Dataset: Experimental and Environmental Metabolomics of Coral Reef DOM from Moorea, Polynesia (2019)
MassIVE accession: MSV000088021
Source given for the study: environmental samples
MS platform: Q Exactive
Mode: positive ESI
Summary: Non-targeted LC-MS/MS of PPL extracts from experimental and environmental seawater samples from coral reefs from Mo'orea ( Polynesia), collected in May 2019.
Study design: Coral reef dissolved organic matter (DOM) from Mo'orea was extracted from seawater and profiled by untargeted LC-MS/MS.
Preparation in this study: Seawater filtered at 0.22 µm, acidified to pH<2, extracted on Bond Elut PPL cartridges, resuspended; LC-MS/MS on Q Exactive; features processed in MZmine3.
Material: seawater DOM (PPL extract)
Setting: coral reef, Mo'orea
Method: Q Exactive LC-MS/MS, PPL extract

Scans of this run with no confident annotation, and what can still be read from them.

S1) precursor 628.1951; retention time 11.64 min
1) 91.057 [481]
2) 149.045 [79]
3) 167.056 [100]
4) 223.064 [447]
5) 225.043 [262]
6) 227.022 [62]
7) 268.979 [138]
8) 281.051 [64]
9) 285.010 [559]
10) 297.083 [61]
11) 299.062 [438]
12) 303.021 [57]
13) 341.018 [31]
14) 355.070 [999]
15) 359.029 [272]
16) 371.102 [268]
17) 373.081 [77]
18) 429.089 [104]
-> Reads as siloxane background ion. Estimated probability 0.95.

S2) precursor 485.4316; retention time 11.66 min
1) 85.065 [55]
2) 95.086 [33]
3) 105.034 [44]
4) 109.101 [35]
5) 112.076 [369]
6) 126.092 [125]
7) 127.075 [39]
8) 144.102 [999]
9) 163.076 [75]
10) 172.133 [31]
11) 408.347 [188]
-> Tentative composition C28H57N2O4+. Another ion of the same compound would help confirm this. Estimated probability 0.55.
Peak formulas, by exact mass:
- m/z 408.347 C25H46NO3+ (C3H11NO lost)
- m/z 163.076 C10H11O2+
- m/z 144.102 C7H14NO2+
- m/z 126.092 C7H12NO+
- m/z 112.076 C6H10NO+
- m/z 105.034 C7H5O+
- m/z 85.065 C5H9O+

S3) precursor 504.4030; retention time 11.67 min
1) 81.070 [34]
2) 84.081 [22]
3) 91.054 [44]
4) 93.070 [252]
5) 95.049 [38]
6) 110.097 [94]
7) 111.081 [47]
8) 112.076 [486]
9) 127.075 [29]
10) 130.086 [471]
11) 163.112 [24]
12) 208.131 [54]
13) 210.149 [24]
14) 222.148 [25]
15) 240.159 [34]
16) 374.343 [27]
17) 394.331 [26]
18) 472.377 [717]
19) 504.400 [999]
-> Precursor loses CH4O to 472.377. Fragments with one fitting formula: 130.086 C6H12NO2+, 112.076 C6H10NO+, 111.081 C7H11O+, 110.097 C7H12N+, 95.049 C6H7O+, 93.070 C7H9+, 91.054 C7H7+. Formula: undetermined. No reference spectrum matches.

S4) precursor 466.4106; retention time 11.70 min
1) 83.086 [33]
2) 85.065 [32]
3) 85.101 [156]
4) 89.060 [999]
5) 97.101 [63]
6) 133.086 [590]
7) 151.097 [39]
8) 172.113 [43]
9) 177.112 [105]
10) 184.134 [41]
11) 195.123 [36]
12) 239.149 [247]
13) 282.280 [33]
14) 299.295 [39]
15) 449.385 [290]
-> [M+NH4]+ of C25H52O6; a weak lead is CCCCCCCCCCCCCCCOCCOCCOCCOCCOCCO or something close to it. Likely class: Organooxygen compounds. Estimated probability 0.52.
Peak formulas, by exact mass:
- m/z 449.385 C25H53O6+ (NH3 lost)
- m/z 239.149 C10H23O6+
- m/z 184.134 C10H18NO2+
- m/z 97.101 C7H13+
- m/z 85.101 C6H13+
Candidates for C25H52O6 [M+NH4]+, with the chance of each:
- CCCCCCCCCCCCCCCOCCOCCOCCOCCOCCO 52%
- none of these 48%

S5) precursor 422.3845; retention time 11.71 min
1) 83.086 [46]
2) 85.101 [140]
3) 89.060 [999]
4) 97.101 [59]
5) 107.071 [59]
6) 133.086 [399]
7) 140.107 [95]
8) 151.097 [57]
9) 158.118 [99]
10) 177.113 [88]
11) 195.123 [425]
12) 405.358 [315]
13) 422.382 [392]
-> [M+NH4]+ of C23H48O5; a weak lead is 2-[2-[2-(2-pentadecoxyethoxy)ethoxy]ethoxy]ethanol, CCCCCCCCCCCCCCCOCCOCCOCCOCCO or something close to it. Likely class: Organooxygen compounds. Estimated probability 0.56.
Peak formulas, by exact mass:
- m/z 422.382 C23H52NO5+ (precursor)
- m/z 405.358 C23H49O5+ (NH3 lost)
- m/z 195.123 C8H19O5+
- m/z 158.118 C8H16NO2+
- m/z 151.097 C6H15O4+
- m/z 107.071 C4H11O3+
- m/z 97.101 C7H13+
- m/z 85.101 C6H13+
- m/z 83.086 C6H11+
Candidates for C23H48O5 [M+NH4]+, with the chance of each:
- 2-[2-[2-(2-pentadecoxyethoxy)ethoxy]ethoxy]ethanol, CCCCCCCCCCCCCCCOCCOCCOCCOCCO 56%
- none of these 44%

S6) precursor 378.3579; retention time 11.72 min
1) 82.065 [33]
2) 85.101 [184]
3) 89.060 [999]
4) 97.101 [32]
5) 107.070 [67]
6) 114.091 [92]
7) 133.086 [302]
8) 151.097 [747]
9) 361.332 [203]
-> [M+NH4]+ of C21H44O4; a weak lead is 2-[2-(2-pentadecoxyethoxy)ethoxy]ethanol, CCCCCCCCCCCCCCCOCCOCCOCCO or something close to it. Likely class: Organooxygen compounds. Estimated probability 0.66.
Peak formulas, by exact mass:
- m/z 361.332 C21H45O4+ (NH3 lost)
- m/z 151.097 C6H15O4+
- m/z 107.070 C4H11O3+
- m/z 85.101 C6H13+
Candidates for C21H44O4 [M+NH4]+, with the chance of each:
- 2-[2-(2-pentadecoxyethoxy)ethoxy]ethanol, CCCCCCCCCCCCCCCOCCOCCOCCO 66%
- none of these 34%

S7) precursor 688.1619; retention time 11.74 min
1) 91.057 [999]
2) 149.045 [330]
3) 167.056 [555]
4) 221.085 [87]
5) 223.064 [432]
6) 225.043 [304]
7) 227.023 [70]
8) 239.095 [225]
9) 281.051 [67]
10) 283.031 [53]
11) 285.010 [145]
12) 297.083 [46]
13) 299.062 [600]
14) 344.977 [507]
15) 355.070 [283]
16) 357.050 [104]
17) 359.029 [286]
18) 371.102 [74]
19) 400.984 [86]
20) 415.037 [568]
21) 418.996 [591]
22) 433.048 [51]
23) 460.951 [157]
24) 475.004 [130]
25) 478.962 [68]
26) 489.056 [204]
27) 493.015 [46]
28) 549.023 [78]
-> Reads as siloxane background ion. Estimated probability 0.95.

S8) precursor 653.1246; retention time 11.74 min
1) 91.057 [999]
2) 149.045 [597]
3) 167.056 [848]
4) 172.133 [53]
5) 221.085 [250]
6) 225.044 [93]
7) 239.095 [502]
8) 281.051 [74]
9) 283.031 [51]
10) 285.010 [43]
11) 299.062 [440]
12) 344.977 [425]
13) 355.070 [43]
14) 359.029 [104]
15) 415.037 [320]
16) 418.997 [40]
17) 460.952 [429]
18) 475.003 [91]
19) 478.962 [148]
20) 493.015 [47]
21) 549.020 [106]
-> Reads as siloxane background ion. Estimated probability 0.95.

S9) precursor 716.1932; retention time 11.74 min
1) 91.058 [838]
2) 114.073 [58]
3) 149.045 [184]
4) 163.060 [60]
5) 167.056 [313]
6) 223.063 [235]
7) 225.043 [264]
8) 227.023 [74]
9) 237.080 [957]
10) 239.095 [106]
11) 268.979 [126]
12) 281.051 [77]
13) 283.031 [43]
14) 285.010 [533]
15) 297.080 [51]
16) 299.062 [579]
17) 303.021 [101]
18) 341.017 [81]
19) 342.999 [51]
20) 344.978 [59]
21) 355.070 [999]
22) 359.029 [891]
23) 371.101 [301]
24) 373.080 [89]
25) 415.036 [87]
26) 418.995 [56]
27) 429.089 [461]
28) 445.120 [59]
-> Reads as siloxane background ion. Estimated probability 0.95.

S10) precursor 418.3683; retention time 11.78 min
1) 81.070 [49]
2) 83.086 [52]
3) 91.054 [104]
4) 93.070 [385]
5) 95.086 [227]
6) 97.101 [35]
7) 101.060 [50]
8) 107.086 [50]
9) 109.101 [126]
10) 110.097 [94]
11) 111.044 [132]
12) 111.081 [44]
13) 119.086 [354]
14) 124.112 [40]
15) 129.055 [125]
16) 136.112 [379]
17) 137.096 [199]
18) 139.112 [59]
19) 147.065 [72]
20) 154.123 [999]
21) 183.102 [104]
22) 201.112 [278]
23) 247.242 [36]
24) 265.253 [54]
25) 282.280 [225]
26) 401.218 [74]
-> Tentative composition C27H48NO2+. Estimated probability 0.60.
Peak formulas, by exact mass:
- m/z 282.280 C18H36NO+ (C9H12O lost)
- m/z 265.253 C18H33O+ (C9H15NO lost)
- m/z 154.123 C9H16NO+
- m/z 139.112 C9H15O+
- m/z 137.096 C9H13O+
- m/z 136.112 C9H14N+
- m/z 119.086 C9H11+
- m/z 111.081 C7H11O+
- m/z 111.044 C6H7O2+
- m/z 110.097 C7H12N+
- m/z 109.101 C8H13+
- m/z 107.086 C8H11+
- m/z 101.060 C5H9O2+
- m/z 95.086 C7H11+
- m/z 93.070 C7H9+
- m/z 91.054 C7H7+
- m/z 83.086 C6H11+
- m/z 81.070 C6H9+

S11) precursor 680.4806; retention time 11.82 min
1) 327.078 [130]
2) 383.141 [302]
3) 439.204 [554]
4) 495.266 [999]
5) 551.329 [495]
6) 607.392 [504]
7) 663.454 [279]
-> [M+NH4]+ of C42H63O4P, probably Tris(2,4-di-tert-butylphenyl)phosphate, CC(C)(C)c1ccc(OP(=O)(Oc2ccc(C(C)(C)C)cc2C(C)(C)C)Oc2ccc(C(C)(C)C)cc2C(C)(C)C)c(C(C)(C)C)c1. Likely class: Organic phosphoric acids and derivatives. Estimated probability 0.84.
Peak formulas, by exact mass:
- m/z 663.454 C42H64O4P+ (NH3 lost)
- m/z 607.392 C38H56O4P+ (C4H11N lost)
- m/z 551.329 C34H48O4P+ (C8H19N lost)
- m/z 495.266 C30H40O4P+ (C12H27N lost)
- m/z 439.204 C26H32O4P+
- m/z 383.141 C22H24O4P+
- m/z 327.078 C18H16O4P+
Candidates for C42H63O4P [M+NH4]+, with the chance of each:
- Tris(2,4-di-tert-butylphenyl)phosphate, CC(C)(C)c1ccc(OP(=O)(Oc2ccc(C(C)(C)C)cc2C(C)(C)C)Oc2ccc(C(C)(C)C)cc2C(C)(C)C)c(C(C)(C)C)c1 84%
- none of these 16%

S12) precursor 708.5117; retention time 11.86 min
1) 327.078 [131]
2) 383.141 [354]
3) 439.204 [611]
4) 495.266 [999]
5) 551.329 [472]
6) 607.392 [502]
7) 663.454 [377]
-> Precursor loses C2H7N to 663.454. Candidate ion formulas, none certain: C44H71NO4P+ 0.18. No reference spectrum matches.

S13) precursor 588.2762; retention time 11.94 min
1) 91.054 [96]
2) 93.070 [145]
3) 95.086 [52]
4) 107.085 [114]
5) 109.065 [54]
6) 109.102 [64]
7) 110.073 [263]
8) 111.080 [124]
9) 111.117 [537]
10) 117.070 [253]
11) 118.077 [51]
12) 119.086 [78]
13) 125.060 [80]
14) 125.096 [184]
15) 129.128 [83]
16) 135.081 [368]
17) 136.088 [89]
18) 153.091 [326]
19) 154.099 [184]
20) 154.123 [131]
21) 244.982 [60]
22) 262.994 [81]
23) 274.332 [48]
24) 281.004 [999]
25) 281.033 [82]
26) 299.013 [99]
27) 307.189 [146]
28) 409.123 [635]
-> Fragments with one fitting formula: 154.123 C9H16NO+, 153.091 C9H13O2+, 135.081 C9H11O+, 129.128 C8H17O+, 125.096 C8H13O+, 125.060 C7H9O2+, 119.086 C9H11+, 117.070 C9H9+, 111.117 C8H15+, 111.080 C7H11O+, 109.102 C8H13+, 109.065 C7H9O+, 107.085 C8H11+, 95.086 C7H11+, 93.070 C7H9+, 91.054 C7H7+. Formula: undetermined. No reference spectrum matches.

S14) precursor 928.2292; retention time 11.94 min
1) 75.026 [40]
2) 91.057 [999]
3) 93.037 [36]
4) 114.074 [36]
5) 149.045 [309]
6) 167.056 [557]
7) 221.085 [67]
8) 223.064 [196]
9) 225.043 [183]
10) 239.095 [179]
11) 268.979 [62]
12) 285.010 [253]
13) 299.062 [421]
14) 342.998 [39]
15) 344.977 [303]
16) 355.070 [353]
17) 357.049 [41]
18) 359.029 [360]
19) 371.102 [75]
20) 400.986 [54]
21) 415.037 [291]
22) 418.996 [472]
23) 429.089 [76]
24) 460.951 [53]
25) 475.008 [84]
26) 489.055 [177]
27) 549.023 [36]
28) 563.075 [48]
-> Reads as siloxane background ion. Estimated probability 0.95.

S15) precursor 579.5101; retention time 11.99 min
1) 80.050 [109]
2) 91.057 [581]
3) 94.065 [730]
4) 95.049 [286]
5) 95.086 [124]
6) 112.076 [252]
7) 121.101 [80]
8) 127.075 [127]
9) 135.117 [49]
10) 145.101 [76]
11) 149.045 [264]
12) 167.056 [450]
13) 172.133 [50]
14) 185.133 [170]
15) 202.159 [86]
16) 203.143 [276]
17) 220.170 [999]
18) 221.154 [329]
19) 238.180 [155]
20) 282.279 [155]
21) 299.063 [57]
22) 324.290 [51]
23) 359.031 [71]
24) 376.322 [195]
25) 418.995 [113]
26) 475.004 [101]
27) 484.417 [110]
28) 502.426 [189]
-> Fragments with one fitting formula: 172.133 C9H18NO2+, 145.101 C11H13+, 127.075 C7H11O2+, 121.101 C9H13+, 112.076 C6H10NO+, 95.086 C7H11+, 95.049 C6H7O+, 94.065 C6H8N+, 80.050 C5H6N+. Formula: undetermined. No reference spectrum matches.

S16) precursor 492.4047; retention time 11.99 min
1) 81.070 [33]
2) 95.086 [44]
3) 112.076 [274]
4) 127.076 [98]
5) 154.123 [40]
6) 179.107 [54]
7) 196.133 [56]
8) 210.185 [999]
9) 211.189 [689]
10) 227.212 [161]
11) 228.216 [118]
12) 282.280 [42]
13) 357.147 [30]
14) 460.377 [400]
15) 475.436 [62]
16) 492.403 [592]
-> Tentative composition C30H54NO4+. Another ion of the same compound would help confirm this.

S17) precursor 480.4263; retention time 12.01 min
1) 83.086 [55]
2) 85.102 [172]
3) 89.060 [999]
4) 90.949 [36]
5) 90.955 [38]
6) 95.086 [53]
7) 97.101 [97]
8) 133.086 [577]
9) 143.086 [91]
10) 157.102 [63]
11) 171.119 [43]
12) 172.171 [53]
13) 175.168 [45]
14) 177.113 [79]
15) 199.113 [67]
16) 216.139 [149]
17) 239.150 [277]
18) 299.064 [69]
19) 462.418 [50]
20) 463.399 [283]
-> [M+NH4]+ of C26H54O6; a weak lead is 2-[2-[2-[2-(2-hexadecoxyethoxy)ethoxy]ethoxy]ethoxy]ethanol, CCCCCCCCCCCCCCCCOCCOCCOCCOCCOCCO or something close to it. Likely class: Organooxygen compounds. Estimated probability 0.67.
Peak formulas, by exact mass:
- m/z 463.399 C26H55O6+ (NH3 lost)
- m/z 239.150 C10H23O6+
- m/z 172.171 C10H22NO+
- m/z 157.102 C12H13+
- m/z 143.086 C11H11+
- m/z 97.101 C7H13+
- m/z 95.086 C7H11+
- m/z 85.102 C6H13+
- m/z 83.086 C6H11+
Candidates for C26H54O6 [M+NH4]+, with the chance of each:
- 2-[2-[2-[2-(2-hexadecoxyethoxy)ethoxy]ethoxy]ethoxy]ethanol, CCCCCCCCCCCCCCCCOCCOCCOCCOCCOCCO 67%
- none of these 33%

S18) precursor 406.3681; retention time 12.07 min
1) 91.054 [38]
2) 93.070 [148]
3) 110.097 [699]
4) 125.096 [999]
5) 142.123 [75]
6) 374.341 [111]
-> Ion C26H48NO2+, likely [M+H]+ of C26H47NO2; structure open. Estimated probability 0.86.
Peak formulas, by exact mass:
- m/z 142.123 C8H16NO+
- m/z 125.096 C8H13O+
- m/z 110.097 C7H12N+
- m/z 93.070 C7H9+

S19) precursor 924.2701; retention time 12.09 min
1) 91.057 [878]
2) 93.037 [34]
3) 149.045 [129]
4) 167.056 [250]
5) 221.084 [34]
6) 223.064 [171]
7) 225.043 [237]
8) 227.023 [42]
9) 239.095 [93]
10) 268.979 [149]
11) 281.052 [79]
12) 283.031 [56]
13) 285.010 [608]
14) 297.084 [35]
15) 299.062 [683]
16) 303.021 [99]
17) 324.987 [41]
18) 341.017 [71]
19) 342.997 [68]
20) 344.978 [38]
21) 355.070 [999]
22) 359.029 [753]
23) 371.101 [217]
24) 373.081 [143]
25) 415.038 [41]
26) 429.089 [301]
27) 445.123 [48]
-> Reads as siloxane background ion. Estimated probability 0.95.
